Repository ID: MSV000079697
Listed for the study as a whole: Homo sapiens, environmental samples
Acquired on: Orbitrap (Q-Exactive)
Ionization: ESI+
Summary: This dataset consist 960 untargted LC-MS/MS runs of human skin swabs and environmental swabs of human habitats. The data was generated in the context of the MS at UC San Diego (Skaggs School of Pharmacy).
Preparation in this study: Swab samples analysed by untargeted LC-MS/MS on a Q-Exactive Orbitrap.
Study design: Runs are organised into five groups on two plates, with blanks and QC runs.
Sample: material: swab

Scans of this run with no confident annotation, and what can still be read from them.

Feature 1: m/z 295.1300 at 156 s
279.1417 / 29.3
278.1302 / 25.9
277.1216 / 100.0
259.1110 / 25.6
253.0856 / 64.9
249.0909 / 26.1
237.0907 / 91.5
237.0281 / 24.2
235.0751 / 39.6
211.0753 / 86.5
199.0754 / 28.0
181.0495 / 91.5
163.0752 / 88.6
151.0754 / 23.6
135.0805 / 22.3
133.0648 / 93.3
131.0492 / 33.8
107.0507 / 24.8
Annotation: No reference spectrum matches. Formula: undetermined. Low-mass fragments fit 135.0805 C9H11O+.

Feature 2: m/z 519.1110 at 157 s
519.1104 / 100.0 "C22H24NaO13+ precursor"
502.1044 / 7.6
501.0999 / 22.9 "C22H22NaO12+"
383.1021 / 1.0
365.0836 / 4.4 "C15H18NaO9+"
303.0916 / 1.0
299.0635 / 1.0
275.1303 / 3.8
267.1566 / 9.7
182.0548 / 1.2
181.0495 / 18.2 "C9H9O4+"
176.0097 / 0.9
151.0410 / 1.3
149.0979 / 1.0
137.0611 / 3.3
97.0297 / 1.1
89.0613 / 2.9
85.0300 / 2.5
Annotation: C22H24NaO13+; most likely C22H24O13 as [M+Na]+. No structure assigned. (p = 0.87).
Chance of each structure for C22H24O13 [M+Na]+: COc1cc(C(=O)OCC2OC(Oc3ccc(O)c(C(=O)O)c3)C(O)C(O)C2O)cc(OC)c1O: 30%; none of these: 70%

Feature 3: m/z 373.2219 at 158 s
212.1726 / 9.8
211.1693 / 57.3 "C13H23O2+"
194.1621 / 12.1
193.1588 / 73.6 "C13H21O+"
176.1513 / 8.9
175.1481 / 51.0 "C13H19+"
151.1482 / 8.9 "C11H19+"
137.0961 / 16.6 "C9H13O+"
137.0598 / 7.8 "C8H9O2+"
136.1201 / 12.5
135.1169 / 100.0 "C10H15+"
133.1012 / 23.5 "C10H13+"
123.0806 / 9.0 "C8H11O+"
121.1013 / 10.1 "C9H13+"
119.0858 / 35.1 "C9H11+"
109.1015 / 68.6 "C8H13+"
107.0859 / 10.6 "C8H11+"
95.0860 / 17.3 "C7H11+"
Annotation: C19H33O7+; most likely C19H32O7 as [M+H]+. No structure assigned. Likely class: Fatty Acyls. (p = 0.98).
Chance of each structure for C19H32O7 [M+H]+: CC1=CC(=O)CC(C)(C)C1CCC(C)OC1OC(CO)C(O)C(O)C1O: 12%; none of these: 88%

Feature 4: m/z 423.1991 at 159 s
423.1940 / 38.7
405.1880 / 4.5
355.1539 / 3.5
233.1170 / 3.9
227.1275 / 3.6
201.0912 / 3.0
193.0859 / 21.6 "C11H13O3+"
181.0863 / 5.8 "C10H13O3+"
168.0737 / 13.4
167.0703 / 100.0 "C9H11O3+"
163.0753 / 17.5 "C10H11O2+"
161.0597 / 8.0 "C10H9O2+"
151.0754 / 4.3 "C9H11O2+"
145.0648 / 3.0
137.0600 / 4.0
131.0492 / 5.7 "C9H7O+"
123.0435 / 3.3
107.0495 / 5.2 "C7H7O+"
Annotation: Tentatively 5,5'-Dimethoxysecoisolariciresinol, COc1cc(CC(CO)C(CO)Cc2cc(OC)c(O)c(OC)c2)cc(OC)c1O (C22H30O8, [M+H]+). Likely class: Dibenzylbutane lignans. (p = 0.55).
Chance of each structure for C22H30O8 [M+H]+: 5,5'-Dimethoxysecoisolariciresinol, COc1cc(CC(CO)C(CO)Cc2cc(OC)c(O)c(OC)c2)cc(OC)c1O: 55%; COc1cc(CC(O)C(O)CC(O)CCc2cc(OC)c(O)c(OC)c2)ccc1O: 4%; none of these: 41%

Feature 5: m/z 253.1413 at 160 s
253.1408 / 100.0 "C12H22NaO4+ precursor"
235.1361 / 6.3
217.1219 / 3.7
209.1174 / 4.6
207.0992 / 10.7 "C10H16NaO3+"
149.0962 / 3.3 "C10H13O+"
135.0806 / 2.9 "C9H11O+"
125.0598 / 3.3 "C7H9O2+"
123.0807 / 3.8 "C8H11O+"
119.0871 / 3.3
111.0809 / 3.2 "C7H11O+"
109.0651 / 8.4 "C7H9O+"
107.0858 / 4.0 "C8H11+"
99.0446 / 5.6 "C5H7O2+"
95.0861 / 3.4 "C7H11+"
95.0496 / 4.4 "C6H7O+"
93.0705 / 2.8 "C7H9+"
81.0705 / 2.8 "C6H9+"
Annotation: Ion formula probably C12H22NaO4+. The call may need more than this one scan. (p = 0.68)

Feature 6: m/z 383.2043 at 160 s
383.2031 / 100.0 "C18H32NaO7+ precursor"
366.2033 / 3.6
365.1938 / 16.0 "C18H30NaO6+"
351.1280 / 4.0
325.1617 / 5.4 "C15H26NaO6+"
307.1508 / 5.7 "C15H24NaO5+"
267.1203 / 14.7 "C12H20NaO5+"
251.1252 / 4.6 "C12H20NaO4+"
225.1094 / 3.6 "C10H18NaO4+"
167.0693 / 3.5
165.0909 / 3.4 "C10H13O2+"
153.0915 / 3.3 "C9H13O2+"
133.0863 / 3.7 "C6H13O3+"
123.0437 / 5.6 "C7H7O2+"
109.0651 / 6.0 "C7H9O+"
107.0870 / 3.7
99.0445 / 7.0 "C5H7O2+"
89.0603 / 6.7 "C4H9O2+"
Annotation: C18H32NaO7+; most likely C18H32O7 as [M+Na]+. No structure assigned. This scan alone may not settle the call. (p = 0.74)

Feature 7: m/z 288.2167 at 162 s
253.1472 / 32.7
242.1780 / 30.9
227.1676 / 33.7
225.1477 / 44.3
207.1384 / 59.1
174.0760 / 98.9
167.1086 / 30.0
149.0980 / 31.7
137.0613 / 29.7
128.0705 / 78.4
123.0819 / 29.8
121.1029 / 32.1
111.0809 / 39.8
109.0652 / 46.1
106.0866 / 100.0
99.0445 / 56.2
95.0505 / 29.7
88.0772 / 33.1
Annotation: The ion is C15H30NO4+.

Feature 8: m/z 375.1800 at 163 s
221.1171 / 8.4 "C13H17O3+"
212.1723 / 5.0
195.1017 / 10.3 "C11H15O3+"
194.1622 / 5.9
194.0892 / 7.8
193.1584 / 4.2 "C13H21O+"
193.0859 / 52.4 "C11H13O3+"
178.0944 / 14.0
177.0910 / 100.0 "C11H13O2+"
176.1515 / 4.1
167.0702 / 11.5 "C9H11O3+"
161.0597 / 5.8 "C10H9O2+"
151.0753 / 6.8 "C9H11O2+"
136.1202 / 5.9
135.1168 / 7.5 "C10H15+"
123.0442 / 4.3 "C7H7O2+"
110.1048 / 4.3
109.1015 / 7.5 "C8H13+"
Annotation: C21H27O6+; most likely C21H26O6 as [M+H]+. No structure assigned. (p = 0.78).
Chance of each structure for C21H26O6 [M+H]+: Hexahydrocurcumin, COc1cc(CCC(=O)CC(O)CCc2ccc(O)c(OC)c2)ccc1O: 5%; CC=Cc1cc(OC)c(O)c(C(CO)Cc2cc(OC)c(O)c(OC)c2)c1: 4%; COc1cc(C2Oc3c(OC)cc(CCCO)cc3C2C)cc(OC)c1O (in silico): 4%; none of these: 87%
